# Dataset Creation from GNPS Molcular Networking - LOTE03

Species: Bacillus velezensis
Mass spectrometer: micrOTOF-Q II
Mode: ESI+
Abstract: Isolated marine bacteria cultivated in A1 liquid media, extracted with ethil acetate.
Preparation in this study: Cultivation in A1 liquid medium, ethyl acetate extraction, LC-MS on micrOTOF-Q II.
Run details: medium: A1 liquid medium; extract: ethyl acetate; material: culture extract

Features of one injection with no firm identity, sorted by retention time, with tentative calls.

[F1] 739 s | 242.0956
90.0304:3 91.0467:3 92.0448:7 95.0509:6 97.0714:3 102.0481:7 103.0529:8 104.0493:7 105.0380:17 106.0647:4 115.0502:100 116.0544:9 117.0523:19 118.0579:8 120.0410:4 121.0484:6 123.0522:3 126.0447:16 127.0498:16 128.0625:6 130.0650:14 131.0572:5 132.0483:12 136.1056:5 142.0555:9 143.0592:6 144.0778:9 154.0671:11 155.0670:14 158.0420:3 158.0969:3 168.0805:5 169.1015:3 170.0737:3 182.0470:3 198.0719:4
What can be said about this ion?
Small ions: 104.0493 C7H6N+. No formula scored well. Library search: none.

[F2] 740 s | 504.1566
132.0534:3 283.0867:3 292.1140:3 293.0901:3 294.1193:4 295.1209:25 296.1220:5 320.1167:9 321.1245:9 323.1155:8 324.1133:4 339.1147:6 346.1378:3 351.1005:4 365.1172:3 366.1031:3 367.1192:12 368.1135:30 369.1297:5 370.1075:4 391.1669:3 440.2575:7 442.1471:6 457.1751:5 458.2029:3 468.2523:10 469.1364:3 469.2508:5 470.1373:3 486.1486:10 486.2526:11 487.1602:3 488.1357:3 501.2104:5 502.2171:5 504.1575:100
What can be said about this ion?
No formula scored well. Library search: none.

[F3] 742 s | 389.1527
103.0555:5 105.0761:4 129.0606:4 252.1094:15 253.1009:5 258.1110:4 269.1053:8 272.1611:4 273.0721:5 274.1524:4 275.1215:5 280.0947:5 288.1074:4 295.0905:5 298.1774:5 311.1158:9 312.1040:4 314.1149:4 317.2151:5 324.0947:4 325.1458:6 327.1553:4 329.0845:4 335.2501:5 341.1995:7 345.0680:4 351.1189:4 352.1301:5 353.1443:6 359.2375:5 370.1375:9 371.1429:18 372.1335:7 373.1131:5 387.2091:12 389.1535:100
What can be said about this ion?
Precursor loses H2O to 371.1429. Small ions: 103.0555 C8H7+. No formula scored well. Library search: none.

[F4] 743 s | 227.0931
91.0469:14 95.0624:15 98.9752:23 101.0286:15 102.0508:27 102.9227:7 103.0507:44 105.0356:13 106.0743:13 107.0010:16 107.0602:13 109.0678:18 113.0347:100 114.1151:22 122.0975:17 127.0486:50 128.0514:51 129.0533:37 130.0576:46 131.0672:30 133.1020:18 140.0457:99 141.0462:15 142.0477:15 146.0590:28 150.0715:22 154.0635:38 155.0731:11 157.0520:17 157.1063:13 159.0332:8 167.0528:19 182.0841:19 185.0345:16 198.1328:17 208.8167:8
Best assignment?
Small ions: 122.0975 C8H12N+, 107.0602 C6H7N2+. No formula scored well. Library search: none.

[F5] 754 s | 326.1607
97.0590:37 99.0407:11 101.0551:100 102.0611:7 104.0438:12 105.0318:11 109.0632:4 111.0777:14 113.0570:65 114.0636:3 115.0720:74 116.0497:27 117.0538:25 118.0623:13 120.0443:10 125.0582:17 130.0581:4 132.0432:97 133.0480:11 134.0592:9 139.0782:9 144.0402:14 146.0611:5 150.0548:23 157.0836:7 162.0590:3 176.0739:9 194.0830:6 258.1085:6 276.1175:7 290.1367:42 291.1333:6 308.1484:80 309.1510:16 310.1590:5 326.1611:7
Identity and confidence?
Precursor loses H2O to 308.1484, 2 H2O to 290.1367. Small ions: 117.0538 C5H9O3+, 116.0497 C8H6N+. No formula scored well. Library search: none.

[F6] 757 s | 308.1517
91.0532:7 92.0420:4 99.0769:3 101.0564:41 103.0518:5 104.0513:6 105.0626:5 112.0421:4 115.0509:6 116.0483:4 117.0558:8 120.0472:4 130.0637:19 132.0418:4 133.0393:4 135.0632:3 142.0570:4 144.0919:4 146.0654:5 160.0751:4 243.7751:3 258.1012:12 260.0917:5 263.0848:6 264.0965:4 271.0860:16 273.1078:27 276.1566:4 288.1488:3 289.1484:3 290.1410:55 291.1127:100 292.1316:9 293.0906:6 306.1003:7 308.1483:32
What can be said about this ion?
Ion formula probably C17H18N5O+.

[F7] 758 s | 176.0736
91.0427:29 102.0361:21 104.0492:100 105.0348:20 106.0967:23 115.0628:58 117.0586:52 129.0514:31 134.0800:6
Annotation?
No formula scored well. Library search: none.

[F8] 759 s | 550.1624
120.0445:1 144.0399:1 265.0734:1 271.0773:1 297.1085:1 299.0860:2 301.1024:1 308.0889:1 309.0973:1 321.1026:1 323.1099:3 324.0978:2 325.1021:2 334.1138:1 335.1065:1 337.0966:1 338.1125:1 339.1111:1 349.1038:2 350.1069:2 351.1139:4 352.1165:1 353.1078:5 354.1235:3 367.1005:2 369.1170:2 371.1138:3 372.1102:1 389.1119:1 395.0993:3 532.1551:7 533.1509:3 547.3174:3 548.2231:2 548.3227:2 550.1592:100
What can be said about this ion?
Tentative formulas, best first: C29H29NO8P+ (80% of fragment height); C31H24N3O7+ (80% of fragment height). Top candidate: [M+H]+ of C29H28NO8P. Assuming C29H29NO8P+: peaks explained: 532.1551 C29H27NO7P+, 351.1139 C21H20O3P+, 337.0966 C20H18O3P+, 308.0889 C11H19NO7P+, 301.1024 C24H13+, 271.0773 C19H11O2+, 120.0445 C7H6NO+. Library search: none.
